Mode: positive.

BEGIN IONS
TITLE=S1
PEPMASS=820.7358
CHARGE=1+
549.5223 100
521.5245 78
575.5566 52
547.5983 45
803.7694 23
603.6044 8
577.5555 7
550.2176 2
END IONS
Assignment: Composition C51H98NO6+; not identified further. A better scan would help confirm this. tR 27.0 min.

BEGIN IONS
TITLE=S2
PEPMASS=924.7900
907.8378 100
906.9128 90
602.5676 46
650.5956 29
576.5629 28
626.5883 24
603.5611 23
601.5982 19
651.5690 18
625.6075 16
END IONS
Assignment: Composition C59H104NO6+; not identified further. The selected precursor is its M+2 isotope peak. tR 27.0 min.

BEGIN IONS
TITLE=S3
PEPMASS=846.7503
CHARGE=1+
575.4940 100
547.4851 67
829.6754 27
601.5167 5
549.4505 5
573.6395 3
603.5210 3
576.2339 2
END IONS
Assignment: Ion formula probably C53H100NO6+. tR 27.0 min.

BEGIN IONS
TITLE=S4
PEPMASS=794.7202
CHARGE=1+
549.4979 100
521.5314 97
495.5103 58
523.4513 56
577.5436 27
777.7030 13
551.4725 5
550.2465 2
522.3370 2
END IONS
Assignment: Ion formula probably C49H96NO6+. tR 27.1 min.

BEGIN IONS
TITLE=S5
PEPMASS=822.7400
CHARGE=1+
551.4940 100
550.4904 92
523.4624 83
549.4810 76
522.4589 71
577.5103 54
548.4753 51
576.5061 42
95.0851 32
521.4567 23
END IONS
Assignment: Ion formula probably C51H98NO6+. The selected precursor is its M+2 isotope peak. tR 27.1 min.

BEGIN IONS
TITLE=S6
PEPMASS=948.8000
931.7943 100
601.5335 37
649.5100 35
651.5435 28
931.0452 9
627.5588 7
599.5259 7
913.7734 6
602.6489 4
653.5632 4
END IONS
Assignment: Ion formula probably C61H106NO6+. Class: Glycerolipids. Confidence 0.90. tR 27.1 min.
Peaks:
  601.5335: C43H69O+
  651.5435: C39H73NO6+•
  931.7943: C61H105NO5+•

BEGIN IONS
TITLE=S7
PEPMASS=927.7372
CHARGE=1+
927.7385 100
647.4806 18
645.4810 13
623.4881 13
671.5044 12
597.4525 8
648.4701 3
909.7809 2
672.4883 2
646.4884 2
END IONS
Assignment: Ion formula probably C59H100NaO6+. tR 27.1 min.

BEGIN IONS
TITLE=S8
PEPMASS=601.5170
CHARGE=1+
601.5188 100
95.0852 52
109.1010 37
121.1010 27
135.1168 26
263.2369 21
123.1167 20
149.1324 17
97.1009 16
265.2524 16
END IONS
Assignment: Ion formula probably C39H69O4+. Confidence 0.85. tR 27.1 min.
Peaks:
  95.0852: C7H11+
  97.1009: C7H13+
  109.1010: C8H13+
  121.1010: C9H13+
  123.1167: C9H15+
  135.1168: C10H15+
  149.1324: C11H17+
  263.2369: C18H31O+
  265.2524: C18H33O+
  601.5188: C39H69O4+ (precursor)

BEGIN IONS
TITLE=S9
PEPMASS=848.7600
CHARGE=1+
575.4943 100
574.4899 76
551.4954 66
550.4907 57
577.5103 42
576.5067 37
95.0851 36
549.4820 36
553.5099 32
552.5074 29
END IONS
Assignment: Composition C53H100NO6+; not identified further. The selected precursor is its M+2 isotope peak. tR 27.3 min.

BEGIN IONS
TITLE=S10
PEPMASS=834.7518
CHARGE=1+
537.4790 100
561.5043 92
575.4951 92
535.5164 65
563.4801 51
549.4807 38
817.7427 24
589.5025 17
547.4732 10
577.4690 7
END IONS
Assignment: Composition C52H100NO6+; not identified further. tR 27.4 min.

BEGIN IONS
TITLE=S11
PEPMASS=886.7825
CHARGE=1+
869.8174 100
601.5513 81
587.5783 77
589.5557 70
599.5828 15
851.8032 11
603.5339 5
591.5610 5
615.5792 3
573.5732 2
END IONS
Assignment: Ion formula probably C56H104NO6+. tR 27.4 min.

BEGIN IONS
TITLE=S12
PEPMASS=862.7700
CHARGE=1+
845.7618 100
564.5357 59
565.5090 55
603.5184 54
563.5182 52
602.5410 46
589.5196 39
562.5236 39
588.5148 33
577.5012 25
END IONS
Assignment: Ion formula probably C54H102NO6+. The selected precursor is its M+2 isotope peak. tR 27.4 min.

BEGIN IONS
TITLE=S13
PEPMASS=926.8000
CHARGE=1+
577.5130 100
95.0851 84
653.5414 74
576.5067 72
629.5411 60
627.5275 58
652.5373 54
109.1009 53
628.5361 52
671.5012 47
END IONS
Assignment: Ion formula probably C59H106NO6+. The selected precursor is its M+2 isotope peak. tR 27.4 min.

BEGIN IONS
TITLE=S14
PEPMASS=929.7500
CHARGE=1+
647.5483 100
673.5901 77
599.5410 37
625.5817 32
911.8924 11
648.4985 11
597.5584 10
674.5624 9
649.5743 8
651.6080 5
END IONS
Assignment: Composition C59H102NaO6+; not identified further. A better scan would help confirm this. tR 27.5 min.

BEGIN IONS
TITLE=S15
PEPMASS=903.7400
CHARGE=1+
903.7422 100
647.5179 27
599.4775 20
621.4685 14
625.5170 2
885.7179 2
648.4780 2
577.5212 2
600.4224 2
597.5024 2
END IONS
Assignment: Composition C57H100NaO6+; not identified further. A better scan would help confirm this. tR 27.5 min.

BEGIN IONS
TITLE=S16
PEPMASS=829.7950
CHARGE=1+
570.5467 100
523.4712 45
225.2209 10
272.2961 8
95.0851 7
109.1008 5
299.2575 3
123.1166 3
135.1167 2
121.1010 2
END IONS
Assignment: Low-mass fragments fit 109.1008 C8H13+, 95.0851 C7H11+. tR 27.5 min.

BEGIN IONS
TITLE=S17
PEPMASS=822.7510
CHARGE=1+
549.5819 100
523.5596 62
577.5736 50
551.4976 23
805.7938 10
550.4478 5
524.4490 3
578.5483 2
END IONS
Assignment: Composition C51H100NO6+; not identified further. A better scan would help confirm this. tR 27.5 min.

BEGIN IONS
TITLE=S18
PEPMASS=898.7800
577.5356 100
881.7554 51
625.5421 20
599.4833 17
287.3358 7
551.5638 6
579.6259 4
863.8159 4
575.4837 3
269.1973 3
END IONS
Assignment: Ion formula probably C57H104NO6+. tR 27.6 min.
Peaks:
  577.5356: C41H69O+
  625.5421: C41H71NO3+•
  881.7554: C57H101O6+ (loss of NH3)

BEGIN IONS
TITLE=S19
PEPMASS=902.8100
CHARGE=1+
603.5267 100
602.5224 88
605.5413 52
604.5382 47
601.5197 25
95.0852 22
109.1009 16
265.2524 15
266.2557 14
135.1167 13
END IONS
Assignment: Composition C57H108NO6+; not identified further. A better scan would help confirm this. tR 27.6 min.

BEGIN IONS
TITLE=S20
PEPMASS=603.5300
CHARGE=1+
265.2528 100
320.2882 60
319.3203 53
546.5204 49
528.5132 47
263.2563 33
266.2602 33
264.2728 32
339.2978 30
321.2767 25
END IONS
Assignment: Composition C39H71O4+; not identified further. A better scan would help confirm this. tR 27.6 min.

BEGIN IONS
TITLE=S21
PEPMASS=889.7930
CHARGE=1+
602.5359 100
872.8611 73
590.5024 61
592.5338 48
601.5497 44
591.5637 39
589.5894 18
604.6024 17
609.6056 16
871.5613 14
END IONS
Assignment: Ion formula probably C55H105N2O6+. This ion alone may not settle the call. Confidence 0.71. tR 27.7 min.
Peaks:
  589.5894: C40H77O2+
  590.5024: C36H66N2O4+•
  601.5497: C35H73N2O5+
  602.5359: C35H72NO6+
  604.6024: C40H78NO2+
  609.6056: C42H77N2+

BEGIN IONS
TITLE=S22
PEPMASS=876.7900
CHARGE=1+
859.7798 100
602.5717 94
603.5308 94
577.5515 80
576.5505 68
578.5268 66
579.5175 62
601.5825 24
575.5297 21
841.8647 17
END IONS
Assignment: Composition C55H104NO6+; not identified further. The selected precursor is its M+2 isotope peak. tR 27.7 min.

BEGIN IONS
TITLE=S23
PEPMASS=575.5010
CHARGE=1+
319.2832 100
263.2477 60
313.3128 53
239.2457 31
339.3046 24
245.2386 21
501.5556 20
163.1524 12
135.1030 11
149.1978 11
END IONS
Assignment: Composition C37H67O4+; not identified further. A better scan would help confirm this. tR 27.7 min.

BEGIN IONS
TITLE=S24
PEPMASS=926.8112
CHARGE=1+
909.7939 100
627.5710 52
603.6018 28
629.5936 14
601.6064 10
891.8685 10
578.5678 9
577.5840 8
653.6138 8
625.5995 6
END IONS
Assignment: Ion formula probably C59H108NO6+. tR 27.7 min.

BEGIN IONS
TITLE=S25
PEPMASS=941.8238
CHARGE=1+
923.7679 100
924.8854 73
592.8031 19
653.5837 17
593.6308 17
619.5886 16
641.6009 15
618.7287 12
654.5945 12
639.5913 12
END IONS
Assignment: Ion formula probably C59H109N2O6+. This ion alone may not settle the call. tR 27.7 min.

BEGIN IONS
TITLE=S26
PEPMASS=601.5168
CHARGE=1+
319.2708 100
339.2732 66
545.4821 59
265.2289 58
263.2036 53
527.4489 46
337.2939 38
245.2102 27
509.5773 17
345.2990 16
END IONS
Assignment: Ion formula probably C39H69O4+. A better scan would help confirm this. Some main peaks are unassigned, so the spectrum may be mixed. tR 27.8 min.

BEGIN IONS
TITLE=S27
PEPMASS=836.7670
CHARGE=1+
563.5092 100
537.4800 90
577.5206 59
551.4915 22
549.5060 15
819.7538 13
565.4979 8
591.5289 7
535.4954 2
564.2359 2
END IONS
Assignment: Ion formula probably C52H102NO6+. A better scan would help confirm this. tR 27.8 min.

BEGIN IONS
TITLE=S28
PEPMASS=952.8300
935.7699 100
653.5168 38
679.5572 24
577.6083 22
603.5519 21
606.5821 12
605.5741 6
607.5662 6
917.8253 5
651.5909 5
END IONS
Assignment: Composition C61H110NO6+; not identified further. tR 27.8 min.

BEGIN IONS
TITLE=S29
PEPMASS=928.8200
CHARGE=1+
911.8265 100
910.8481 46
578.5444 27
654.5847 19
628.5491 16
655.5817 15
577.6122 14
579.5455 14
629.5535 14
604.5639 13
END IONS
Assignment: Composition C59H108NO6+; not identified further. The selected precursor is its M+2 isotope peak. tR 27.9 min.

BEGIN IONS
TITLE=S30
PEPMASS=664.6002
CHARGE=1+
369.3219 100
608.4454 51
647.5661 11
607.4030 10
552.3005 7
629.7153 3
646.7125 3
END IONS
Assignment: Ion formula probably C45H78NO2+. Some main peaks are unassigned, so the spectrum may be mixed. tR 27.9 min.

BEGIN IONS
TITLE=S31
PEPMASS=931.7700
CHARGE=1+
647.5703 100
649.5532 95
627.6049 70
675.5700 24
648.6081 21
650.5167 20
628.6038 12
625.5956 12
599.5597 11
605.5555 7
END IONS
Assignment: C59H104NaO6+; most likely C59H104O6 as [M+Na]+. No structure assigned. Class: Glycerolipids. A better scan would help confirm this. Confidence 0.90. tR 27.9 min.
Peaks:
  599.5597: C37H75O5+
  647.5703: C43H76NaO2+

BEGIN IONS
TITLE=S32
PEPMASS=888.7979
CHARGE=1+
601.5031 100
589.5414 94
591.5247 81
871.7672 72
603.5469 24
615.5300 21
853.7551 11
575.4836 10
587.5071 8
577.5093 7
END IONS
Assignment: Composition C56H106NO6+; not identified further. A better scan would help confirm this. tR 28.0 min.

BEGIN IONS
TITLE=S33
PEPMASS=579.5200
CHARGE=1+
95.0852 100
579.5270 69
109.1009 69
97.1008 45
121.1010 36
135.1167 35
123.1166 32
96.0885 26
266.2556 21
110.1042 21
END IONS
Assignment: Low-mass fragments fit 135.1167 C10H15+, 123.1166 C9H15+, 121.1010 C9H13+, 109.1009 C8H13+, 97.1008 C7H13+, 95.0852 C7H11+. tR 28.1 min.

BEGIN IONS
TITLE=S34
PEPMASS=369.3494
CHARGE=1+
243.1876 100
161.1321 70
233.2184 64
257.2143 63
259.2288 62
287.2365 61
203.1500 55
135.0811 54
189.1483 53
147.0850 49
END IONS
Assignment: Composition C27H45+; not identified further. A better scan would help confirm this. Some main peaks are unassigned, so the spectrum may be mixed. tR 28.1 min.

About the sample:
Organism or sample type: Homo sapiens
Mass spectrometer: LTQ Velos ETD
Run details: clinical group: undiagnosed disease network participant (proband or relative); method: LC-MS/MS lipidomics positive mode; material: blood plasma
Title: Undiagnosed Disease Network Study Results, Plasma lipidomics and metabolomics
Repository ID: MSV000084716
